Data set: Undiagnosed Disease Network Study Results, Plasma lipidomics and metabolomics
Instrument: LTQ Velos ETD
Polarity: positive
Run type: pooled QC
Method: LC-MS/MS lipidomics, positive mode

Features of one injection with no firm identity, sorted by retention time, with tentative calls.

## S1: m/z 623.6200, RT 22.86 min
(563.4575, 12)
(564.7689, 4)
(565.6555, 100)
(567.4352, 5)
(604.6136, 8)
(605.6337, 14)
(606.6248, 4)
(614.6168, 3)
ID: Likely inorganic or metal-containing ion. A better scan would help confirm this. (p = 0.78)

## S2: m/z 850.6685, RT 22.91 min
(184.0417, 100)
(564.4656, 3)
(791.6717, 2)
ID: Best ion formula, uncertain: C50H93NO7P+. A better scan would help confirm this. Some main peaks are unassigned, so the spectrum may be mixed.

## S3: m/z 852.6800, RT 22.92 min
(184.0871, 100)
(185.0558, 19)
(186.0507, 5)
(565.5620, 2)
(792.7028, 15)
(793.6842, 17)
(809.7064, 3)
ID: Best ion formula, uncertain: C50H95NO7P+. A better scan would help confirm this.

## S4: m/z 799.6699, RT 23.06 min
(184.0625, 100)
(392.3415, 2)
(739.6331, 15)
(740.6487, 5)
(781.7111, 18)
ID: Likely formula C46H91N2O6P ([M+H]+, ion C46H92N2O6P+). A better scan would help confirm this. (p = 0.91).
Peaks:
184.0625 C11H8N2O+•

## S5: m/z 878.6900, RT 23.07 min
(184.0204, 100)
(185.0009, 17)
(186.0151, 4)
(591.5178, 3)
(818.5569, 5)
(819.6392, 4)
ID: Best ion formula, uncertain: C52H95NO7P+. The selected precursor is its M+2 isotope peak.

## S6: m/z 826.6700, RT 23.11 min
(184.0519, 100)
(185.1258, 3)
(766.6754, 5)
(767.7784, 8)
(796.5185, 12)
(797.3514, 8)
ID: Probably PC O-40:3, C48H92NO7P, as [M+H]+. A better scan would help confirm this. (p = 0.75)

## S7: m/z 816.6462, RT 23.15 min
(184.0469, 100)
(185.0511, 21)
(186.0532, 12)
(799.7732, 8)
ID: Best ion formula, uncertain: C46H91NO8P+. A better scan would help confirm this.

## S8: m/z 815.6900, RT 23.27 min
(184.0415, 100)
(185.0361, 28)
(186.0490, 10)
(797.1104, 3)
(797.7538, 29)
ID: Best ion formula, uncertain: C47H94N2O6P+. The selected precursor is its M+2 isotope peak.

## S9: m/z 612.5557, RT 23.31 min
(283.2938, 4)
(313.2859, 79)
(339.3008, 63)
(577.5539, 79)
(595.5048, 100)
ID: Likely inorganic or metal-containing ion. (p = 0.80)

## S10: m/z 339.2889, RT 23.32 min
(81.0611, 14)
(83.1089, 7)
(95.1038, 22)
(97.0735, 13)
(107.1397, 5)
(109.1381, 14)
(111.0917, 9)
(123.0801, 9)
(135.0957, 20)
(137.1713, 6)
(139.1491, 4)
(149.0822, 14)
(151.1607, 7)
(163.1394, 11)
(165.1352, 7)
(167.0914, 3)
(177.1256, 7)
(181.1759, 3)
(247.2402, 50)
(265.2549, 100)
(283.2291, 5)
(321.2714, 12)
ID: Ion formula C21H39O3+; adduct and structure open. A better scan would help confirm this.

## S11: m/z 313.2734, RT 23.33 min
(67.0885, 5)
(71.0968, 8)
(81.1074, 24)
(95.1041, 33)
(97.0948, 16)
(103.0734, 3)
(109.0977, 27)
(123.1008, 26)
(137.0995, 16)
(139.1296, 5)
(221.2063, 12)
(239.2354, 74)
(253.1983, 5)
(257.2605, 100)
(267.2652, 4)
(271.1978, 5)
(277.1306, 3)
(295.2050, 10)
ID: Ion formula C19H37O3+; adduct and structure open. A better scan would help confirm this.

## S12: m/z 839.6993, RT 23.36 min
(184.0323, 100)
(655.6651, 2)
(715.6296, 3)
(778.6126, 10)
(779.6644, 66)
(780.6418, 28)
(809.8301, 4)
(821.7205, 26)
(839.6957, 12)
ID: Best ion formula, uncertain: C49H96N2O6P+. A better scan would help confirm this.

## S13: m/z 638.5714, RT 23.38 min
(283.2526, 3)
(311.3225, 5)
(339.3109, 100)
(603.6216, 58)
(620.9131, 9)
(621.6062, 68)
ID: Best ion formula, uncertain: C39H76NO5+. A better scan would help confirm this. Some main peaks are unassigned, so the spectrum may be mixed.

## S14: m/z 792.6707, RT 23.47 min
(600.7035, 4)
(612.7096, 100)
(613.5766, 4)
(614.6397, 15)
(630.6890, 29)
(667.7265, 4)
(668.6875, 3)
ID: Ion formula C48H90NO7+; adduct and structure open. A better scan would help confirm this. Some main peaks are unassigned, so the spectrum may be mixed.

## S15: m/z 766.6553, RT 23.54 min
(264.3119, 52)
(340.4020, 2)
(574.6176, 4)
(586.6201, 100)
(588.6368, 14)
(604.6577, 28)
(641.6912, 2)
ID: Ion formula C46H88NO7+; adduct and structure open. A better scan would help confirm this.

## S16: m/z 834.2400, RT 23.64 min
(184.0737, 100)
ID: Likely siloxane background ion. A better scan would help confirm this. (p = 0.93)

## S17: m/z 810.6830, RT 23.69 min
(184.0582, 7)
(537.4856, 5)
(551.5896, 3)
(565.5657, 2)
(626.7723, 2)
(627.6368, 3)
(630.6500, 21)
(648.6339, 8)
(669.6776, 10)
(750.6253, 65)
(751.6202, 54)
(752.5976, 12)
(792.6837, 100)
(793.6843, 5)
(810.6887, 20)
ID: Best ion formula, uncertain: C48H92NO8+. A better scan would help confirm this.

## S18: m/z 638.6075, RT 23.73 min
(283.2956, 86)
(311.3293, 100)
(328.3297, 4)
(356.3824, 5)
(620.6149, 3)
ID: Best ion formula, uncertain: C40H80NO4+. A better scan would help confirm this.

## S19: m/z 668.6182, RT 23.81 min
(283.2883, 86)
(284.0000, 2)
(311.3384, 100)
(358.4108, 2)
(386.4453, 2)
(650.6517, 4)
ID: Best ion formula, uncertain: C41H82NO5+. A better scan would help confirm this.

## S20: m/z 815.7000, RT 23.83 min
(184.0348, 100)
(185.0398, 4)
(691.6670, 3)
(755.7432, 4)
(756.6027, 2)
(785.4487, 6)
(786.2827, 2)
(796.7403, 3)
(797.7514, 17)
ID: Best ion formula, uncertain: C47H96N2O6P+.

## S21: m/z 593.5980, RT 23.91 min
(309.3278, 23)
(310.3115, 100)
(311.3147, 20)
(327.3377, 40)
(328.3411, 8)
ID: Likely CCCCCCCCCCCCCCCCCC(=O)NCCNC(=O)CCCCCCCCCCCCCCCCC or a close isomer (C38H76N2O2, [M+H]+). Class: Fatty Acyls. (p = 0.75).
Possible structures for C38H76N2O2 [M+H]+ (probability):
CCCCCCCCCCCCCCCCCC(=O)NCCNC(=O)CCCCCCCCCCCCCCCCC, p=0.75
other, p=0.25
Peaks:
309.3278 C20H41N2+
310.3115 C20H40NO+
327.3377 C20H43N2O+

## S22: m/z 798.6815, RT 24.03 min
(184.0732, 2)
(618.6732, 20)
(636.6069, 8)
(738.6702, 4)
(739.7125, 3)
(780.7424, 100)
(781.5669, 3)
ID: Best ion formula, uncertain: C47H92NO8+. A better scan would help confirm this. Some main peaks are unassigned, so the spectrum may be mixed.
